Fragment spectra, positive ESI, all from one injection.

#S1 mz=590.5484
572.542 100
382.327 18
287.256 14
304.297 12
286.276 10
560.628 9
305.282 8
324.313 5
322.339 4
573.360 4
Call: Ion formula C38H72NO3+; adduct and structure open. This scan alone may not settle the call. tR 22.3 min.

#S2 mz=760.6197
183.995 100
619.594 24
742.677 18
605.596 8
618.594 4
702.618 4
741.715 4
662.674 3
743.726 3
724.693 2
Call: Best ion formula, uncertain: C43H87NO7P+. This scan alone may not settle the call. tR 22.4 min.

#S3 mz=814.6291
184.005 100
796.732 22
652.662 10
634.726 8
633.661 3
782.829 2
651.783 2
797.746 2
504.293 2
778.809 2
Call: Best ion formula, uncertain: C46H89NO8P+. This scan alone may not settle the call. Much of the strong signal is not assigned to this ion. tR 22.4 min.

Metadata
Source given for the study: soil microbial community
Mass spectrometer: LTQ Orbitrap Velos Pro
Study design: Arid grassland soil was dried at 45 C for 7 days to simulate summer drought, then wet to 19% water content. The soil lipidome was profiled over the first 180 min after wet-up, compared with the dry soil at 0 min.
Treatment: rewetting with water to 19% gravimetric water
Time: 30 min after wet-up
Material: arid grassland soil
Method: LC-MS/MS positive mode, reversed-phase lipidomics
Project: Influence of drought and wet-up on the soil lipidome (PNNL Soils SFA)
